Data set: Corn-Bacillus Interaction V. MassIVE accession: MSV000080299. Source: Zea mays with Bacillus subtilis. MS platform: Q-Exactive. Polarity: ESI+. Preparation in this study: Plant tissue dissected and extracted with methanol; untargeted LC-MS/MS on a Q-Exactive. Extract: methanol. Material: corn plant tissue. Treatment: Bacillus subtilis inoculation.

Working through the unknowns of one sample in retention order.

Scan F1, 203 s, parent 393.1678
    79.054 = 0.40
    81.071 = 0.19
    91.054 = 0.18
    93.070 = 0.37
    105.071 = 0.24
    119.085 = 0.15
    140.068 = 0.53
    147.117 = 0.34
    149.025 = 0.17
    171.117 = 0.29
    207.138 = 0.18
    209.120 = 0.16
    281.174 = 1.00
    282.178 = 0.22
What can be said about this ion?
Small ions: 171.117 C13H15+, 147.117 C11H15+, 93.070 C7H9+, 91.054 C7H7+, 79.054 C6H7+. Often a marker: 91.054 (benzyl or tropylium); isomers are possible.

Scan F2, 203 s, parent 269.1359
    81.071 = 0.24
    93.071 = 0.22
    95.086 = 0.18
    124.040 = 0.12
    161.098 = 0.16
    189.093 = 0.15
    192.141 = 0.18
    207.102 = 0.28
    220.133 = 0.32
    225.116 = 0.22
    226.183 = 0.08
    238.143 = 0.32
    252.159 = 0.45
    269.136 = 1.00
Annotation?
Ion formula C12H22NaO5+; adduct and structure open. A better scan would help confirm this. Much of the strong signal is not assigned to this ion.

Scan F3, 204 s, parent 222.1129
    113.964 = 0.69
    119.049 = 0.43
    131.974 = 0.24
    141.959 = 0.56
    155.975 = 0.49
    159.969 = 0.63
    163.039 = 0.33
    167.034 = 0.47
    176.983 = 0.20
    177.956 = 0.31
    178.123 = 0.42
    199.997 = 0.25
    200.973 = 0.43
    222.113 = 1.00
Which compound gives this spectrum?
Ion formula C12H16NO3+; adduct and structure open. A better scan would help confirm this. Much of the strong signal is not assigned to this ion.
